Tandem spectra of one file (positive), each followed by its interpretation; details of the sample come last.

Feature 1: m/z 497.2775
strong (>30%): 497.279 [C28H43NaO4P+ (precursor)]
medium (5-30%): 441.216 [C24H35NaO4P+ (C4H8 lost)]
weak (<5%): 136.005 172.945 407.130
Best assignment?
[M+Na]+ of C28H43O4P; best candidate, uncertain: bis(2,4-ditert-butylphenyl) hydrogen phosphate, CC(C)(C)c1ccc(OP(=O)(O)Oc2ccc(C(C)(C)C)cc2C(C)(C)C)c(C(C)(C)C)c1. This ion alone may not settle the call. (p = 0.54). Retention time: 347 s.

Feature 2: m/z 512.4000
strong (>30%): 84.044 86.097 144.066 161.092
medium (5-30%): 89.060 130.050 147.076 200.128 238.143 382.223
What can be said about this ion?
By mass alone: 161.092 C6H13N2O3+, 147.076 C5H11N2O3+, 144.066 C6H10NO3+, 130.050 C5H8NO3+, 89.060 C4H9O2+, 86.097 C5H12N+, 84.044 C4H6NO+. Commonly read as 86.097 (leucine or isoleucine immonium), 84.044 (glutamate or glutamine fragment), though other structures fit. Retention time: 337 s.

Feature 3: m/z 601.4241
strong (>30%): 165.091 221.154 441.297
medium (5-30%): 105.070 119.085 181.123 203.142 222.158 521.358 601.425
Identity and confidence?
By mass alone: 119.085 C9H11+, 105.070 C8H9+. Retention time: 348 s.

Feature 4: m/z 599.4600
strong (>30%): 599.461 [C36H64NaO5+ (precursor)]
medium (5-30%): 81.070 [C6H9+] 95.086 [C7H11+] 105.070 [C8H9+] 107.085 [C8H11+] 109.101 [C8H13+] 317.209 [C18H30NaO3+]
weak (<5%): 540.823
Best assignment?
Ion formula probably C36H64NaO5+. This ion alone may not settle the call. (p = 0.71). Retention time: 405 s.

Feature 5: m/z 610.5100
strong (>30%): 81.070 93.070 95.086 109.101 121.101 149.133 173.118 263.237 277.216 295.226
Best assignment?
By mass alone: 173.118 C9H17O3+, 149.133 C11H17+, 121.101 C9H13+, 109.101 C8H13+, 95.086 C7H11+, 93.070 C7H9+, 81.070 C6H9+. Retention time: 356 s.

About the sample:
Source: Zea mays, Bacillus subtilis
Acquired on: Q-Exactive
Preparation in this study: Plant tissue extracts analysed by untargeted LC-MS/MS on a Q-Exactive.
Sample: material: seed; time: time point T3
Dataset: Corn Time Laps II
Keywords: plant microbe interaction, non-targted metabolomics
